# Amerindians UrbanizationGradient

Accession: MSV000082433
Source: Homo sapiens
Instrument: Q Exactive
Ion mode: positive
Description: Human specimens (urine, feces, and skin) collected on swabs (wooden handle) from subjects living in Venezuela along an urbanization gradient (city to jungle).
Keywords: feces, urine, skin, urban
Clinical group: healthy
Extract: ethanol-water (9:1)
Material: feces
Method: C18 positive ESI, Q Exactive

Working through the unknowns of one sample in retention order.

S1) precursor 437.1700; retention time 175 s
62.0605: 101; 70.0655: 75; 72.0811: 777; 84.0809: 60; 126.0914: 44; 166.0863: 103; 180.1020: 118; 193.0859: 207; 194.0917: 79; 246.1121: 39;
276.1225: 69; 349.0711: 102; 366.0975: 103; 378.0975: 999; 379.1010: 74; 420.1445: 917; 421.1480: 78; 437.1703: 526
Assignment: Tentative composition C24H25N2O6+. (p = 0.82).
Peak formulas, by exact mass: 437.1703 C24H25N2O6+ precursor | 420.1445 C24H22NO6+ (loss of NH3) | 378.0975 C21H16NO6+ (loss of C3H9N) | 366.0975 C20H16NO6+ (loss of C4H9N) | 349.0711 C20H13O6+ (loss of C4H12N2) | 276.1225 C15H18NO4+ | 193.0859 C11H13O3+ | 180.1020 C10H14NO2+ | 166.0863 C9H12NO2+ | 126.0914 C7H12NO+ | 84.0809 C5H10N+ | 72.0811 C4H10N+ | 70.0655 C4H8N+ | 62.0605 C2H8NO+

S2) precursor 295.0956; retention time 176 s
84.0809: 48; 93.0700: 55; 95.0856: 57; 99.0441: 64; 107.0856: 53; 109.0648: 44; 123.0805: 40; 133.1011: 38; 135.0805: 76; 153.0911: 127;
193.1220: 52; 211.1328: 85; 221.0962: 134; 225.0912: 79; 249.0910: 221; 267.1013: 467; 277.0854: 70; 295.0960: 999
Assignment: Losses from the precursor: H2O to 277.0854, CO to 267.1013, CH2O2 to 249.0910, C2H2O3 to 221.0962. Low-mass fragments fit 107.0856 C8H11+, 95.0856 C7H11+, 93.0700 C7H9+, 84.0809 C5H10N+. Candidate ion formulas, none certain: C10H19N2O6S+ (score 0.22, explains 91%); C13H16ClN4O2+ (score 0.14, explains 95%).

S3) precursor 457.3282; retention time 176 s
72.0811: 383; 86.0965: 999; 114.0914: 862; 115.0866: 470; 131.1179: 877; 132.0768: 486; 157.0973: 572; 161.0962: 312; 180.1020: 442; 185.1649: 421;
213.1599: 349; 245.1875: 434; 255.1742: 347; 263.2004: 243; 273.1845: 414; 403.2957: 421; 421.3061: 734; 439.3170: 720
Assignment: Likely formula C24H44N2O6 ([M+H]+, ion C24H45N2O6+). (p = 0.83).
Peak formulas, by exact mass: 439.3170 C24H43N2O5+ (loss of H2O) | 421.3061 C24H41N2O4+ (loss of 2 H2O) | 403.2957 C24H39N2O3+ (loss of 3 H2O) | 263.2004 C17H27O2+ | 245.1875 C12H25N2O3+ | 213.1599 C11H21N2O2+ | 185.1649 C10H21N2O+ | 180.1020 C10H14NO2+ | 161.0962 C11H13O+ | 157.0973 C7H13N2O2+ | 131.1179 C6H15N2O+ | 115.0866 C5H11N2O+ | 114.0914 C6H12NO+ | 86.0965 C5H12N+ | 72.0811 C4H10N+

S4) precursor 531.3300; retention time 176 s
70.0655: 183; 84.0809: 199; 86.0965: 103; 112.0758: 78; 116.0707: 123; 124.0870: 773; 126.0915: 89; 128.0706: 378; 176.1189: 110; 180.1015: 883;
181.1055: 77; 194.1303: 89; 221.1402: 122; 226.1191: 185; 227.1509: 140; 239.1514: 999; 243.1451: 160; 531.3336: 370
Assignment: Low-mass fragments fit 116.0707 C5H10NO2+, 86.0965 C5H12N+, 84.0809 C5H10N+, 70.0655 C4H8N+.

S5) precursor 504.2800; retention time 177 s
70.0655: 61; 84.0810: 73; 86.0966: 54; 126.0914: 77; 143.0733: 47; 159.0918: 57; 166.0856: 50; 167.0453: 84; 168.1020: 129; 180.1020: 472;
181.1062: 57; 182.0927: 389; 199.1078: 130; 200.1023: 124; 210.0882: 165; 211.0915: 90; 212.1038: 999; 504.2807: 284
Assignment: Tentative composition C20H38N7O8+. The call may need more than this one scan. (p = 0.68).
Peak formulas, by exact mass: 504.2807 C20H38N7O8+ precursor | 212.1038 C9H14N3O3+ | 210.0882 C9H12N3O3+ | 200.1023 C8H14N3O3+ | 199.1078 C9H15N2O3+ | 182.0927 C8H12N3O2+ | 180.1020 C10H14NO2+ | 168.1020 C9H14NO2+ | 167.0453 C7H7N2O3+ | 166.0856 C9H12NO2+ | 159.0918 C10H11N2+ | 126.0914 C7H12NO+ | 86.0966 C5H12N+ | 84.0810 C5H10N+ | 70.0655 C4H8N+

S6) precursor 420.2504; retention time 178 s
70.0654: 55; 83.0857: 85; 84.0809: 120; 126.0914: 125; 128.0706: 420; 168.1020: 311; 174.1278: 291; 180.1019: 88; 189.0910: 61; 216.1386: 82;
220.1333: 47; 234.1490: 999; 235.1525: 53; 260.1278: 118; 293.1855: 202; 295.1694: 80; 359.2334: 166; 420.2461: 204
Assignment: Tentative composition C22H34N3O5+. (p = 0.76).
Peak formulas, by exact mass: 420.2461 C22H34N3O5+ precursor | 359.2334 C21H31N2O3+ (loss of CH3NO2) | 295.1694 C20H23O2+ | 293.1855 C16H25N2O3+ | 260.1278 C15H18NO3+ | 234.1490 C14H20NO2+ | 220.1333 C13H18NO2+ | 216.1386 C14H18NO+ | 189.0910 C12H13O2+ | 180.1019 C10H14NO2+ | 174.1278 C12H16N+ | 168.1020 C9H14NO2+ | 128.0706 C6H10NO2+ | 126.0914 C7H12NO+ | 84.0809 C5H10N+ | 83.0857 C6H11+ | 70.0654 C4H8N+

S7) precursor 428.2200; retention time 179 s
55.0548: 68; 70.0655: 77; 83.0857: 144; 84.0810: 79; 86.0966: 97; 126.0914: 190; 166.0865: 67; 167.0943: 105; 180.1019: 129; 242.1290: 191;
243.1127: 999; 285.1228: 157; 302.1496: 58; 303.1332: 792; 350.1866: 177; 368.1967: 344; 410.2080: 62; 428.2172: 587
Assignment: Tentative composition C23H30N3O5+. This scan alone may not settle the call. (p = 0.71).
Peak formulas, by exact mass: 428.2172 C23H30N3O5+ precursor | 410.2080 C23H28N3O4+ (loss of H2O) | 368.1967 C21H26N3O3+ (loss of C2H4O2) | 350.1866 C21H24N3O2+ (loss of C2H6O3) | 303.1332 C16H19N2O4+ | 302.1496 C16H20N3O3+ | 285.1228 C16H17N2O3+ | 243.1127 C14H15N2O2+ | 242.1290 C14H16N3O+ | 180.1019 C10H14NO2+ | 167.0943 C9H13NO2+• | 166.0865 C9H12NO2+ | 126.0914 C7H12NO+ | 86.0966 C5H12N+ | 84.0810 C5H10N+ | 83.0857 C6H11+ | 70.0655 C4H8N+ | 55.0548 C4H7+

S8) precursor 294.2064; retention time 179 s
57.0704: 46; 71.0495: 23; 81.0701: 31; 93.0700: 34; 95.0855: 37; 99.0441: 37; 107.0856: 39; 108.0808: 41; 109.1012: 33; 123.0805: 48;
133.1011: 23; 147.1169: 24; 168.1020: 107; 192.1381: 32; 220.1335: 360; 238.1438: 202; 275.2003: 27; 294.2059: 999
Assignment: Likely formula C17H27NO3 ([M+H]+, ion C17H28NO3+). (p = 0.88).
Peak formulas, by exact mass: 294.2059 C17H28NO3+ precursor | 238.1438 C13H20NO3+ (loss of C4H8) | 220.1335 C13H18NO2+ (loss of C4H10O) | 192.1381 C12H18NO+ | 168.1020 C9H14NO2+ | 147.1169 C11H15+ | 123.0805 C8H11O+ | 109.1012 C8H13+ | 108.0808 C7H10N+ | 107.0856 C8H11+ | 99.0441 C5H7O2+ | 95.0855 C7H11+ | 93.0700 C7H9+ | 81.0701 C6H9+ | 71.0495 C4H7O+ | 57.0704 C4H9+

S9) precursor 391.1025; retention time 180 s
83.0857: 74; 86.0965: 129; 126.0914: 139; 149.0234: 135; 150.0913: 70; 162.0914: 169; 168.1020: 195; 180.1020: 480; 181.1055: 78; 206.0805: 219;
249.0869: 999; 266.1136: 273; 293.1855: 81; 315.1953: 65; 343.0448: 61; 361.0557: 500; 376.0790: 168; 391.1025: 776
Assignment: Low-mass fragments fit 86.0965 C5H12N+, 83.0857 C6H11+.

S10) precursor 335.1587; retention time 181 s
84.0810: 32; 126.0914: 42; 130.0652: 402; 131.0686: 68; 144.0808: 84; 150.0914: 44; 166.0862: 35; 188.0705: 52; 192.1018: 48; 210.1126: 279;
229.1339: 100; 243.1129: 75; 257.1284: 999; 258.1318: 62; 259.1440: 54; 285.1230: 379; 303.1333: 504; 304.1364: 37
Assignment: Likely formula C17H22N2O5 ([M+H]+, ion C17H23N2O5+). (p = 0.88).
Peak formulas, by exact mass: 303.1333 C16H19N2O4+ (loss of CH4O) | 285.1230 C16H17N2O3+ (loss of CH6O2) | 259.1440 C15H19N2O2+ (loss of C2H4O3) | 257.1284 C15H17N2O2+ (loss of C2H6O3) | 243.1129 C14H15N2O2+ (loss of C3H8O3) | 229.1339 C14H17N2O+ | 210.1126 C11H16NO3+ | 192.1018 C11H14NO2+ | 188.0705 C11H10NO2+ | 150.0914 C9H12NO+ | 144.0808 C10H10N+ | 130.0652 C9H8N+ | 126.0914 C7H12NO+

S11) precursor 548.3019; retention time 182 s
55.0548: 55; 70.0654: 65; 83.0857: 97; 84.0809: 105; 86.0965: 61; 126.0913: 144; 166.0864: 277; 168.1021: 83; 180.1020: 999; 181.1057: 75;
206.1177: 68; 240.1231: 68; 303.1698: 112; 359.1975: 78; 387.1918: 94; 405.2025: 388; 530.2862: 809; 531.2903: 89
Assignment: Low-mass fragments fit 86.0965 C5H12N+, 84.0809 C5H10N+, 83.0857 C6H11+, 70.0654 C4H8N+, 55.0548 C4H7+.

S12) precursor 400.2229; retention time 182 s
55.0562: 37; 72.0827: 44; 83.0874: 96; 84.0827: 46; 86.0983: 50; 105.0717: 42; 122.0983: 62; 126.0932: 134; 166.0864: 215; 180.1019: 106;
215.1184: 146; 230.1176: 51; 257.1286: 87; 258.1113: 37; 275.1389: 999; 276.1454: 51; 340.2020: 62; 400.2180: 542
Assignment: Candidate ion formulas, none certain: C22H30N3O4+ (score 0.22, explains 63%).

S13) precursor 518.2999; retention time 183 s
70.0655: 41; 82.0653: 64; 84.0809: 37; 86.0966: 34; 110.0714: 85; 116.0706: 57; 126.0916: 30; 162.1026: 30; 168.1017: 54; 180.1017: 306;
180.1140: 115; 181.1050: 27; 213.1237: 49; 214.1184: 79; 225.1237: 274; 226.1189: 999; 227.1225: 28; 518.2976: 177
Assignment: Low-mass fragments fit 116.0706 C5H10NO2+, 82.0653 C5H8N+.

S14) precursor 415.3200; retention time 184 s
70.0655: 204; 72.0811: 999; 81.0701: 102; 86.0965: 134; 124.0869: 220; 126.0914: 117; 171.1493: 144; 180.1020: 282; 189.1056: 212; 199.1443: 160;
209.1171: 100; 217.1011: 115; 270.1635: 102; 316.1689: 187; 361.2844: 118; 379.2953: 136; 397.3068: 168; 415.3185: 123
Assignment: Low-mass fragments fit 86.0965 C5H12N+, 81.0701 C6H9+, 72.0811 C4H10N+, 70.0655 C4H8N+.

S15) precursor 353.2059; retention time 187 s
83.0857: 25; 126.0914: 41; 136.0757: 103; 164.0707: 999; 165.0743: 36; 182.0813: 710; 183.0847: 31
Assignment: Tentative composition C18H29N2O5+. (p = 0.71).
Peak formulas, by exact mass: 182.0813 C9H12NO3+ | 164.0707 C9H10NO2+ | 136.0757 C8H10NO+ | 126.0914 C7H12NO+

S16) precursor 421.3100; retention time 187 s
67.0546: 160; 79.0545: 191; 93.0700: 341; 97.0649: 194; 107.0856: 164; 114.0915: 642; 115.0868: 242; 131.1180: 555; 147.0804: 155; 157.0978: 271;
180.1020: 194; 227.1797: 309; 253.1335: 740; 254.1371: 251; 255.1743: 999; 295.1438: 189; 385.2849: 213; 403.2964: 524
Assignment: Low-mass fragments fit 115.0868 C5H11N2O+, 107.0856 C8H11+, 93.0700 C7H9+, 79.0545 C6H7+, 67.0546 C5H7+.

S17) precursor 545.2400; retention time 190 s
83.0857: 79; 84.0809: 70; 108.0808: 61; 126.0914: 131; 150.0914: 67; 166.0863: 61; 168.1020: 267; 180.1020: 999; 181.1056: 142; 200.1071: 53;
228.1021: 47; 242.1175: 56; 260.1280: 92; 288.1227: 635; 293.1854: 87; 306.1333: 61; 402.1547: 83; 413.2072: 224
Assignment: Low-mass fragments fit 108.0808 C7H10N+, 84.0809 C5H10N+, 83.0857 C6H11+.

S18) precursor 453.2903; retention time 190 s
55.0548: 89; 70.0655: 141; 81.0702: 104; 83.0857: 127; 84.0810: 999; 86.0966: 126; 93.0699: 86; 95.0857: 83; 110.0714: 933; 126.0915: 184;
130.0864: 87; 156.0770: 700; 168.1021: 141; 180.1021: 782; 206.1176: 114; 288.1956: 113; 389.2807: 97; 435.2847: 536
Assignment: Low-mass fragments fit 95.0857 C7H11+, 93.0699 C7H9+, 86.0966 C5H12N+, 84.0810 C5H10N+, 83.0857 C6H11+, 81.0702 C6H9+, 70.0655 C4H8N+, 55.0548 C4H7+.

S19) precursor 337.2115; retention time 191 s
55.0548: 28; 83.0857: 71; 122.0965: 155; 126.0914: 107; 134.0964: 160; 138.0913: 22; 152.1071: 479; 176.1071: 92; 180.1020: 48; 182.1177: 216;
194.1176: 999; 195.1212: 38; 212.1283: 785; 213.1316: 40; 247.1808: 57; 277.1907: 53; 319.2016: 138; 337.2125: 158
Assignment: Tentative composition C18H29N2O4+. This scan alone may not settle the call. (p = 0.72).
Peak formulas, by exact mass: 337.2125 C18H29N2O4+ precursor | 319.2016 C18H27N2O3+ (loss of H2O) | 277.1907 C16H25N2O2+ (loss of C2H4O2) | 247.1808 C15H23N2O+ (loss of C3H6O3) | 212.1283 C11H18NO3+ | 194.1176 C11H16NO2+ | 182.1177 C10H16NO2+ | 180.1020 C10H14NO2+ | 176.1071 C11H14NO+ | 152.1071 C9H14NO+ | 134.0964 C9H12N+ | 126.0914 C7H12NO+ | 122.0965 C8H12N+ | 83.0857 C6H11+

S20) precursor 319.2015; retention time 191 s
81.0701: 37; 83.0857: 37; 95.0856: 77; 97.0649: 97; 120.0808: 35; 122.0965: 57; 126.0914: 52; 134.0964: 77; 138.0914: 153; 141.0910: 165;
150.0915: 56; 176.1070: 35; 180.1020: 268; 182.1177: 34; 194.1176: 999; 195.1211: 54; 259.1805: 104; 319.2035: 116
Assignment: Tentative composition C18H27N2O3+. This ion alone may not settle the call. (p = 0.59).
Peak formulas, by exact mass: 319.2035 C18H27N2O3+ precursor | 259.1805 C16H23N2O+ (loss of C2H4O2) | 194.1176 C11H16NO2+ | 180.1020 C10H14NO2+ | 150.0915 C9H12NO+ | 141.0910 C8H13O2+ | 138.0914 C8H12NO+ | 134.0964 C9H12N+ | 126.0914 C7H12NO+ | 122.0965 C8H12N+ | 97.0649 C6H9O+ | 95.0856 C7H11+

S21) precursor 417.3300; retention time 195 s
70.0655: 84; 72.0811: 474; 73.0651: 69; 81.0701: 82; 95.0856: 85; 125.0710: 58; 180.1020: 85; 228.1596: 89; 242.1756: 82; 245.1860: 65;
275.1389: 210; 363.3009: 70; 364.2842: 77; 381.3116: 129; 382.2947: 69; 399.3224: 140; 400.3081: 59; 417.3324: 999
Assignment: Likely formula C22H44N2O5 ([M+H]+, ion C22H45N2O5+). (p = 0.81).
Peak formulas, by exact mass: 417.3324 C22H45N2O5+ precursor | 400.3081 C22H42NO5+ (loss of NH3) | 399.3224 C22H43N2O4+ (loss of H2O) | 382.2947 C22H40NO4+ (loss of H2O + NH3) | 381.3116 C22H41N2O3+ (loss of 2 H2O) | 364.2842 C22H38NO3+ (loss of 2 H2O + NH3) | 363.3009 C22H39N2O2+ (loss of 3 H2O) | 245.1860 C12H25N2O3+ | 242.1756 C13H24NO3+ | 228.1596 C12H22NO3+ | 180.1020 C10H14NO2+ | 125.0710 C6H9N2O+ | 95.0856 C7H11+ | 81.0701 C6H9+ | 73.0651 C4H9O+ | 72.0811 C4H10N+ | 70.0655 C4H8N+

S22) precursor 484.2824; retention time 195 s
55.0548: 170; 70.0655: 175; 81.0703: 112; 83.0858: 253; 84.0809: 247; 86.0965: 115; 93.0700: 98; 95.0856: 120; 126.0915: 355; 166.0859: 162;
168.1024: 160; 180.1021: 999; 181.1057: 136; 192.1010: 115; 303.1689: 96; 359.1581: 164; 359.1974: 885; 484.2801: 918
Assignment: Candidate ion formulas, none certain: C25H43NO6P+ (score 0.53, explains 91%). If right, neutral C25H42NO6P, [M+H]+. If C25H43NO6P+: peaks explained: 359.1974 C18H32O5P+, 192.1010 C11H14NO2+, 180.1021 C10H14NO2+, 168.1024 C9H14NO2+, 166.0859 C9H12NO2+, 126.0915 C7H12NO+, 95.0856 C7H11+, 93.0700 C7H9+, 86.0965 C5H12N+, 84.0809 C5H10N+, 83.0858 C6H11+, 81.0703 C6H9+, 70.0655 C4H8N+, 55.0548 C4H7+.

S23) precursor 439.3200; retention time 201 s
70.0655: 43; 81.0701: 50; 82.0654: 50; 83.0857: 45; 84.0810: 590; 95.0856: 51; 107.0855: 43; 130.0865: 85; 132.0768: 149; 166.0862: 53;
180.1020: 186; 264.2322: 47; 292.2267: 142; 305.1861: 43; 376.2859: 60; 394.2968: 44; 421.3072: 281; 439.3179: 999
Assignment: Low-mass fragments fit 107.0855 C8H11+, 95.0856 C7H11+, 84.0810 C5H10N+, 83.0857 C6H11+, 82.0654 C5H8N+, 81.0701 C6H9+, 70.0655 C4H8N+.

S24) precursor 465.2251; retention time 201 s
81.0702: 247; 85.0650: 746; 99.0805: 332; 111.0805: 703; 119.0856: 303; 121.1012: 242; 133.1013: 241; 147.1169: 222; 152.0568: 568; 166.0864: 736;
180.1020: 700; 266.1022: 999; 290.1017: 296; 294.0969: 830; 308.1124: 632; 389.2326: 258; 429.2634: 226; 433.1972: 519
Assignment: Low-mass fragments fit 147.1169 C11H15+, 119.0856 C9H11+, 81.0702 C6H9+.

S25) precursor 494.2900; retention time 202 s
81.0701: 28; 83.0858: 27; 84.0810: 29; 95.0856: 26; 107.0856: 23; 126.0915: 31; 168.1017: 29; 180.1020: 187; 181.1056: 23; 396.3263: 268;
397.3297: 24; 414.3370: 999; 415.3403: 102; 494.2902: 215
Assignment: Tentative composition C27H44NO5S+. (p = 0.74).
Peak formulas, by exact mass: 494.2902 C27H44NO5S+ precursor | 414.3370 C27H44NO2+ (loss of SO3) | 396.3263 C27H42NO+ (loss of H2O4S) | 180.1020 C10H14NO2+
